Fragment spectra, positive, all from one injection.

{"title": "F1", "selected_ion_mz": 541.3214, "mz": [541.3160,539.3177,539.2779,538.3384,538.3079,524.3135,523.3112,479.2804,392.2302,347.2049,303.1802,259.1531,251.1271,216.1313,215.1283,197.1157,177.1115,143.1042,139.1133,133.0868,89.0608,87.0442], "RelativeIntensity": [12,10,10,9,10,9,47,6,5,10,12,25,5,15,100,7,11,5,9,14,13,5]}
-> Best ion formula, uncertain: C25H49O12+. A better scan would help confirm this. Estimated probability 0.69. Retention 3.7 min.
Structure candidates for C25H48O12 [M+H]+, most likely first: O=C(O)CCCCCCCC(=O)OCCOCCOCCOCCOCCOCCOCCOCCO (in silico) 11%; something else 89%
Peaks: 87.0442 C4H7O2+; 89.0608 C4H9O2+; 133.0868 C6H13O3+; 177.1115 C8H17O4+; 215.1283 C11H19O4+; 251.1271 C14H19O4+; 303.1802 C15H27O6+; 523.3112 C25H47O11+; 541.3160 C25H49O12+ (precursor)

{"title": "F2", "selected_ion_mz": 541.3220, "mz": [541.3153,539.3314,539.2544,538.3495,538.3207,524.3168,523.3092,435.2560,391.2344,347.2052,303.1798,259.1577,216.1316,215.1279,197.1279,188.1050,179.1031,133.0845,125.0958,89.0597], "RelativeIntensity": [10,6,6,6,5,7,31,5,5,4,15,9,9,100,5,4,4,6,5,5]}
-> Best ion formula, uncertain: C25H49O12+. A better scan would help confirm this. Estimated probability 0.69. Retention 3.7 min.
Structure candidates for C25H48O12 [M+H]+, most likely first: O=C(O)CCCCCCCC(=O)OCCOCCOCCOCCOCCOCCOCCOCCO (in silico) 11%; something else 89%
Peaks: 89.0597 C4H9O2+; 125.0958 C8H13O+; 215.1279 C11H19O4+; 303.1798 C15H27O6+; 391.2344 C19H35O8+

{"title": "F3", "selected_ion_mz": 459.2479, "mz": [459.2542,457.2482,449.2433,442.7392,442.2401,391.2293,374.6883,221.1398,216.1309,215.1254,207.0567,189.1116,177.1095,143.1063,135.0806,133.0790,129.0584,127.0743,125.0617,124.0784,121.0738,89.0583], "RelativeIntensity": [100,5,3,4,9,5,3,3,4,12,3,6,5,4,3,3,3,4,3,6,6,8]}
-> Small ions: 143.1063 C8H15O2+, 135.0806 C9H11O+. Retention 3.8 min.

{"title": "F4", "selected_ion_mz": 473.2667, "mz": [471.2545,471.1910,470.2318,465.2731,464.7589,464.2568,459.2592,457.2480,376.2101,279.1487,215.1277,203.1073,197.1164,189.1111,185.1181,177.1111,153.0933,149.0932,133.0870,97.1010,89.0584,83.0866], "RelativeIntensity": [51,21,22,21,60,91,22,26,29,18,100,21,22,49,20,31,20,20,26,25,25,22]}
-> Small ions: 97.1010 C7H13+. Retention 3.8 min.

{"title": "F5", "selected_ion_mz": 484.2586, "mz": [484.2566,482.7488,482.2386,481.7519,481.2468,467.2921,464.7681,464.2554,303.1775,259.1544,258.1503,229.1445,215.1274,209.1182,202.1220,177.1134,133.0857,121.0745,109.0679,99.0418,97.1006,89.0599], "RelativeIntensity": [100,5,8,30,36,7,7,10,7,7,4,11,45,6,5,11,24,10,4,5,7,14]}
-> Small ions: 133.0857 C6H13O3+, 89.0599 C4H9O2+. Retention 3.8 min.

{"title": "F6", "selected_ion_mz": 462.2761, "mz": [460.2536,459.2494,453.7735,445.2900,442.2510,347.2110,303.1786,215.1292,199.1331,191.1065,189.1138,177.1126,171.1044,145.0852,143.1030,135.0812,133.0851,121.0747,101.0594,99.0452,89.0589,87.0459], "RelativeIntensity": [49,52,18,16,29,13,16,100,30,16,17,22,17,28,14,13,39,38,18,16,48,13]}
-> Small ions: 101.0594 C5H9O2+. Retention 3.8 min.

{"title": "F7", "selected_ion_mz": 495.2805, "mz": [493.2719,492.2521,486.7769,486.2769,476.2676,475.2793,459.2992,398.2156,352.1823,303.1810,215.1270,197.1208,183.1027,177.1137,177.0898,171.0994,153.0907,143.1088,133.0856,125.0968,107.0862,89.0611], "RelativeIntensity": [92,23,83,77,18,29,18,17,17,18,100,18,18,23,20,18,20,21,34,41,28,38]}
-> Best ion formula, uncertain: C23H43O11+. A better scan would help confirm this. Retention 3.9 min.

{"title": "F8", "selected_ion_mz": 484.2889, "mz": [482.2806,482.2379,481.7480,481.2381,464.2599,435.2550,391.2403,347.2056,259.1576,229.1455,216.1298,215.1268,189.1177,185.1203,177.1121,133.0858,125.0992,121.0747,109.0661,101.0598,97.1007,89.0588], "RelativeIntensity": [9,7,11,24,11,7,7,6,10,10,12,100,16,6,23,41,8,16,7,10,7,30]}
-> Best ion formula, uncertain: C25H42NO8+. A better scan would help confirm this. Retention 3.9 min.
